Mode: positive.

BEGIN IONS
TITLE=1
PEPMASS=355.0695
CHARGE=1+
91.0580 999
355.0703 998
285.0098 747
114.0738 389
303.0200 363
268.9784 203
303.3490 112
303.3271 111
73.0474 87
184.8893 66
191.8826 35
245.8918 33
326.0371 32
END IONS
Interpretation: Likely siloxane background ion. Confidence 0.95. RT = 757 s

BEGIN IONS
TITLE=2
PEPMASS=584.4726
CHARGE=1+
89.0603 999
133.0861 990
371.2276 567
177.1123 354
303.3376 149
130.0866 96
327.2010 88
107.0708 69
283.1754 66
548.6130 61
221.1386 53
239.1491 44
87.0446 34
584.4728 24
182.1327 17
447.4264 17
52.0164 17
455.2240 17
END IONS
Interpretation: [M+NH4]+ of C30H62O9; a weak lead is CCCCCCCCCCCCCCOCCOCCOCCOCCOCCOCCOCCOCCO or something close to it. Confidence 0.59. RT = 803 s.
Chance of each structure for C30H62O9 [M+NH4]+: CCCCCCCCCCCCCCOCCOCCOCCOCCOCCOCCOCCOCCO (0.59) | none of these (0.41)
Annotated peaks: 89.0603: C4H9O2+ | 107.0708: C4H11O3+ | 133.0861: C6H13O3+ | 177.1123: C8H17O4+ | 221.1386: C10H21O5+ | 239.1491: C10H23O6+ | 283.1754: C12H27O7+ | 371.2276: C16H35O9+ | 584.4728: precursor

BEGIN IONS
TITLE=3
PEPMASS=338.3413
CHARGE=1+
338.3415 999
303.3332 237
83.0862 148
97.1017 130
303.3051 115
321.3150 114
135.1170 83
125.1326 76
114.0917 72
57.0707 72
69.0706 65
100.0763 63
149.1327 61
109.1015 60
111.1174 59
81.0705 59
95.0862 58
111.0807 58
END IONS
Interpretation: The ion is C22H44NO+. Confidence 0.94. RT = 807 s.
Annotated peaks: 57.0707: C4H9+ | 69.0706: C5H9+ | 81.0705: C6H9+ | 83.0862: C6H11+ | 95.0862: C7H11+ | 97.1017: C7H13+ | 100.0763: C5H10NO+ | 109.1015: C8H13+ | 111.0807: C7H11O+ | 111.1174: C8H15+ | 114.0917: C6H12NO+ | 125.1326: C9H17+ | 135.1170: C10H15+ | 149.1327: C11H17+ | 303.3051: C22H39+ loss of H2O + NH3 | 338.3415: precursor

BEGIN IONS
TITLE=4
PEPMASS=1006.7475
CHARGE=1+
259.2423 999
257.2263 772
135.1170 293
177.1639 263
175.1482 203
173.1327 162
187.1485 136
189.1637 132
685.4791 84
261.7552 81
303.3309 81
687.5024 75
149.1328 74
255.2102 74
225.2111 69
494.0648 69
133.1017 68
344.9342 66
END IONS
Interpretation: Low-mass fragments fit 173.1327 C13H17+, 149.1328 C11H17+, 135.1170 C10H15+, 133.1017 C10H13+. No formula scored well. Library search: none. RT = 882 s

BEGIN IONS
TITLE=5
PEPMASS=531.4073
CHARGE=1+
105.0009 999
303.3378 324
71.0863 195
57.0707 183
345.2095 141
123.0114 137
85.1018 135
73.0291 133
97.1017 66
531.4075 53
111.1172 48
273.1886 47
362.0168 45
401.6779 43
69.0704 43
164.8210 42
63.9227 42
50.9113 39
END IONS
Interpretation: Likely CCCCCCCCCCCCOC(=O)CCSCCC(=O)OCCCCCCC(O)CCCCC or a close isomer (C30H58O5S, [M+H]+). Confidence 0.84. RT = 892 s.
Chance of each structure for C30H58O5S [M+H]+: Didodecyl 3,3'-sulphinylbispropionate, CCCCCCCCCCCCOC(=O)CC[S+]([O-])CCC(=O)OCCCCCCCCCCCC (0.30) | CCCCCCCCCCCCOC(=O)CCSCCC(=O)OCCCCCCC(O)CCCCC (0.05) | CCCCCCCCCCCCOC(=O)CCSCC(O)C(=O)OCCCCCCCCCCCC (0.04) | CC(C)CCCCCCCCCOC(=O)CC[S+]([O-])CCC(=O)OCCCCCCCCCC(C)C (in silico) (0.03) | CCCCCCCCCCCCOC(=O)CCSCCC(=O)OCCCCCCCCCCCCO (in silico) (0.03) | none of these (0.55)
Annotated peaks: 57.0707: C4H9+ | 69.0704: C5H9+ | 71.0863: C5H11+ | 73.0291: C3H5O2+ | 85.1018: C6H13+ | 97.1017: C7H13+ | 105.0009: C3H5O2S+ | 111.1172: C8H15+ | 123.0114: C3H7O3S+ | 273.1886: C15H29O2S+ | 345.2095: C18H33O4S+ | 531.4075: precursor

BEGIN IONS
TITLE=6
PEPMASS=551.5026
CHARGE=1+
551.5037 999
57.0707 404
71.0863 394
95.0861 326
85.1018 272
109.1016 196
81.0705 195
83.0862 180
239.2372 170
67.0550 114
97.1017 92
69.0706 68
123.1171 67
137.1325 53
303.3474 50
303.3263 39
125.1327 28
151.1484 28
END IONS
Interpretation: Ion formula probably C35H67O4+. RT = 899 s.
Annotated peaks: 57.0707: C4H9+ | 67.0550: C5H7+ | 69.0706: C5H9+ | 71.0863: C5H11+ | 81.0705: C6H9+ | 83.0862: C6H11+ | 85.1018: C6H13+ | 95.0861: C7H11+ | 97.1017: C7H13+ | 109.1016: C8H13+ | 123.1171: C9H15+ | 125.1327: C9H17+ | 137.1325: C10H17+ | 151.1484: C11H19+ | 239.2372: C16H31O+ | 551.5037: precursor

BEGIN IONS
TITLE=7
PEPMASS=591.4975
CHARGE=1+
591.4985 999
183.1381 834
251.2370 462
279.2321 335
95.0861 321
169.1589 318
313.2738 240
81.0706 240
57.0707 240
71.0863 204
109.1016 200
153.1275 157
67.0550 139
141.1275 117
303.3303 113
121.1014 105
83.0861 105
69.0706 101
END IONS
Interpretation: Ion formula probably C37H67O5+. RT = 939 s.
Annotated peaks: 57.0707: C4H9+ | 67.0550: C5H7+ | 69.0706: C5H9+ | 71.0863: C5H11+ | 81.0706: C6H9+ | 83.0861: C6H11+ | 95.0861: C7H11+ | 109.1016: C8H13+ | 121.1014: C9H13+ | 141.1275: C9H17O+ | 153.1275: C10H17O+ | 169.1589: C11H21O+ | 183.1381: C11H19O2+ | 251.2370: C17H31O+ | 279.2321: C18H31O2+ | 313.2738: C19H37O3+ | 591.4985: precursor

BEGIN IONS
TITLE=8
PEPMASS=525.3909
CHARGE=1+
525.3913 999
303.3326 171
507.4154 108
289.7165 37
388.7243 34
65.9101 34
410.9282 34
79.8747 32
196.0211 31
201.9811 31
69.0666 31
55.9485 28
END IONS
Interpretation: Ion formula probably C32H54NaO4+. Another ion of the same compound would help confirm this. RT = 953 s

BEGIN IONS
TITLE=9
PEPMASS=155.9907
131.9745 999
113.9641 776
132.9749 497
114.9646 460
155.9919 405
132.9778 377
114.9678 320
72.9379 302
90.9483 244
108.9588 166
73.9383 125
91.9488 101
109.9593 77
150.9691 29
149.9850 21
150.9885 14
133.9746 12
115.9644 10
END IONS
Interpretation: Likely inorganic or metal-containing ion. Confidence 0.80. RT = 971 s

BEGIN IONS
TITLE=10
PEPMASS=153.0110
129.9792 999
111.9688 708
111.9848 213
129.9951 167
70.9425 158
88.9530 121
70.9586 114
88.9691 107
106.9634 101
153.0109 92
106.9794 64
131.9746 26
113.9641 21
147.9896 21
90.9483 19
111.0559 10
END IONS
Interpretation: Likely inorganic or metal-containing ion. Confidence 0.80. RT = 978 s

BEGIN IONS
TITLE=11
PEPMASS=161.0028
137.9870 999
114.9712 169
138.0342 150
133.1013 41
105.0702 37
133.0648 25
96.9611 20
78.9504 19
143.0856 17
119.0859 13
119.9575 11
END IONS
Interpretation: Likely inorganic or metal-containing ion. Confidence 0.80. RT = 1013 s

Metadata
Mass spectrometer: Orbitrap QExactive HF
Study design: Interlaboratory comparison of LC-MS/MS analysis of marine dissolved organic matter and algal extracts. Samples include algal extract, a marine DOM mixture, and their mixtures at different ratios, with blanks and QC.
Run type: blank
Data set: DOM Interlab-LCMS 2021 - lab15
